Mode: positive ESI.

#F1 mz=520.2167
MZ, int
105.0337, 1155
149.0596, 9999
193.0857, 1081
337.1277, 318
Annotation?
No confident formula. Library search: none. tR 299 s.

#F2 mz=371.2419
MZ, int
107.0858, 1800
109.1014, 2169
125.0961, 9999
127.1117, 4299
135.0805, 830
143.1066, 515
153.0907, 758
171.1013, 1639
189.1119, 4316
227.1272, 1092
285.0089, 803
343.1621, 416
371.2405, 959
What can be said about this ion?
Low-mass fragments fit 135.0805 C9H11O+, 127.1117 C8H15O+, 125.0961 C8H13O+, 109.1014 C8H13+, 107.0858 C8H11+. No confident formula. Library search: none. tR 300 s.

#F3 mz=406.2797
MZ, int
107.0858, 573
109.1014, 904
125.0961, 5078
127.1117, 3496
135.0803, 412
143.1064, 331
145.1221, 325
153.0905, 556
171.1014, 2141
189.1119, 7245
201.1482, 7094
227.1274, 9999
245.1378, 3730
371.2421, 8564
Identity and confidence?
Low-mass fragments fit 127.1117 C8H15O+, 125.0961 C8H13O+, 109.1014 C8H13+, 107.0858 C8H11+. No confident formula. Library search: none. tR 300 s.

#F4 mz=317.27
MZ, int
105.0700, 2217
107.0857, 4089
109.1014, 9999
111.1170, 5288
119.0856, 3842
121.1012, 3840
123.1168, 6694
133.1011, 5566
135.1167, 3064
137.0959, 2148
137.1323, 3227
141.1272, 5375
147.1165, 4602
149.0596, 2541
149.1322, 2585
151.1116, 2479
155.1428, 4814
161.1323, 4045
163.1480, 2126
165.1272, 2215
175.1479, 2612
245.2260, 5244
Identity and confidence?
Low-mass fragments fit 111.1170 C8H15+, 109.1014 C8H13+, 107.0857 C8H11+, 105.0700 C8H9+. No confident formula. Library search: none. tR 303 s.

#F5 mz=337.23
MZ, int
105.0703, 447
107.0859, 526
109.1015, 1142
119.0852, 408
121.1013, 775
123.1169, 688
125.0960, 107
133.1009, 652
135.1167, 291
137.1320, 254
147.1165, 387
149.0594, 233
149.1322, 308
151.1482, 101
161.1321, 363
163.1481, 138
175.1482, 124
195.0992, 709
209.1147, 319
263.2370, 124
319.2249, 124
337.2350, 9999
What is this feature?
Low-mass fragments fit 163.1481 C12H19+, 161.1321 C12H17+, 151.1482 C11H19+, 149.1322 C11H17+, 147.1165 C11H15+, 137.1320 C10H17+, 135.1167 C10H15+, 133.1009 C10H13+, 123.1169 C9H15+, 121.1013 C9H13+, 119.0852 C9H11+, 109.1015 C8H13+, 107.0859 C8H11+, 105.0703 C8H9+. No confident formula. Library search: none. tR 303 s.

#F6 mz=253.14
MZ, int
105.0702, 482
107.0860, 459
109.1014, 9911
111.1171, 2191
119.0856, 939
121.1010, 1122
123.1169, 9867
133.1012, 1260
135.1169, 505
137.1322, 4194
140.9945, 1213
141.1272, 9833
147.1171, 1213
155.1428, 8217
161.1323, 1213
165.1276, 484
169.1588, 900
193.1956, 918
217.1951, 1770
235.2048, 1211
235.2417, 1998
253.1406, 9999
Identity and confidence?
Low-mass fragments fit 169.1588 C11H21O+, 137.1322 C10H17+, 123.1169 C9H15+, 111.1171 C8H15+, 109.1014 C8H13+. No confident formula. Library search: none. tR 303 s.

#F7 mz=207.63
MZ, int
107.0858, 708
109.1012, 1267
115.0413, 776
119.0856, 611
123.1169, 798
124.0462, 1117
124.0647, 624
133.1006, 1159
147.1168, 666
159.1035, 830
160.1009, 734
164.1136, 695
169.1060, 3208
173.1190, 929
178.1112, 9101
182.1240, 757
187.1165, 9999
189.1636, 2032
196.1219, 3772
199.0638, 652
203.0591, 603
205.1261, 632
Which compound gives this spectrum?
No confident formula. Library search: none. tR 304 s.

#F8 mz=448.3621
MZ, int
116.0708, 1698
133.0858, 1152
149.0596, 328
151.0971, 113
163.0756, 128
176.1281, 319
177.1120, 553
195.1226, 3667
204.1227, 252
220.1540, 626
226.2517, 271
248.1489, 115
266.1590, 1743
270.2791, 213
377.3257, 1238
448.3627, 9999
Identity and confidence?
Low-mass fragments fit 116.0708 C5H10NO2+. No confident formula. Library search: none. tR 304 s.

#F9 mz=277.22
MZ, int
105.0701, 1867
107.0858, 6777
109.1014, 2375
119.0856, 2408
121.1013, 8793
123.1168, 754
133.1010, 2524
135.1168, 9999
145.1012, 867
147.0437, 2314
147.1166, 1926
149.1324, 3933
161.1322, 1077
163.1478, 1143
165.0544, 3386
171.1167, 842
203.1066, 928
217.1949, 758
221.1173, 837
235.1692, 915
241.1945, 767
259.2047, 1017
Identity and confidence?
No confident formula. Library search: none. tR 306 s.

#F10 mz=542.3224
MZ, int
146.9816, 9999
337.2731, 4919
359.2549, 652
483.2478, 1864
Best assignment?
No confident formula. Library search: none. tR 306 s.

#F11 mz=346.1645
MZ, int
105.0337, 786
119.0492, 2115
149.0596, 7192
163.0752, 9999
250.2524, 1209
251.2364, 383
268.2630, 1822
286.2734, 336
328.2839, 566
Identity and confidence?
No confident formula. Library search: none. tR 307 s.

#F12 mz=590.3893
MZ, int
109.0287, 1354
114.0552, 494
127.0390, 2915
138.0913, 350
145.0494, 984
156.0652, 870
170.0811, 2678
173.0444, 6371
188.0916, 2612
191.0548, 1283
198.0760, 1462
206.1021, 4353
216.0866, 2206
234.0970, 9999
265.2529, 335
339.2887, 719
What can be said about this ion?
Low-mass fragments fit 127.0390 C6H7O3+, 109.0287 C6H5O2+. No confident formula. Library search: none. tR 308 s.

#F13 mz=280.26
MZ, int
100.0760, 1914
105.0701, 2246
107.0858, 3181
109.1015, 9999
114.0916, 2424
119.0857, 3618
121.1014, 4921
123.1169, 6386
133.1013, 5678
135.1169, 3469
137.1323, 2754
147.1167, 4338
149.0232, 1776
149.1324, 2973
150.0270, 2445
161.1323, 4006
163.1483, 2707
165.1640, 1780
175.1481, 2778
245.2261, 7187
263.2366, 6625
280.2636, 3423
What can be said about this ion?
No confident formula. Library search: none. tR 309 s.

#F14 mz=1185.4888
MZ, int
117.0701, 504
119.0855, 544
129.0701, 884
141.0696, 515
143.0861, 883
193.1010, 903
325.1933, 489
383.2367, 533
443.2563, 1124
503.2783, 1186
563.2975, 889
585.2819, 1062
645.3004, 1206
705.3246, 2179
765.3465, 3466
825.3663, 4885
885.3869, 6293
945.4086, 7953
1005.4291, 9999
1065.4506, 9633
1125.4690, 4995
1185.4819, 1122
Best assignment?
Low-mass fragments fit 143.0861 C11H11+, 141.0696 C11H9+, 129.0701 C10H9+, 119.0855 C9H11+, 117.0701 C9H9+. No confident formula. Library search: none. tR 310 s.

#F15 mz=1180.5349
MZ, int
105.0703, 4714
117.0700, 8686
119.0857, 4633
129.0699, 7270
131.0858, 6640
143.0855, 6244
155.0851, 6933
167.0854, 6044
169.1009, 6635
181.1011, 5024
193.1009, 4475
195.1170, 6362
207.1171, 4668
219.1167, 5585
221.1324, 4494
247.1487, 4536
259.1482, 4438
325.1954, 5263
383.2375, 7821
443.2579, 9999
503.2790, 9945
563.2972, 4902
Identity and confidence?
Low-mass fragments fit 169.1009 C13H13+, 155.0851 C12H11+, 143.0855 C11H11+, 131.0858 C10H11+, 129.0699 C10H9+, 119.0857 C9H11+, 117.0700 C9H9+, 105.0703 C8H9+. No confident formula. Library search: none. tR 310 s.

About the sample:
Listed for the study as a whole: Homo sapiens, Felis catus
MS platform: qExactive
Preparation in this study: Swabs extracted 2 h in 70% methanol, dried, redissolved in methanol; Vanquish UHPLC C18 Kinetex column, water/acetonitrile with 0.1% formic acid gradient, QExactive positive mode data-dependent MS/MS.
Sample: method: C18 reversed phase, positive mode, QExactive, data-dependent MS/MS; extract: 70% methanol swab extract
Title: Fermentation Festival Samples GNPS
Keywords: Fermentation
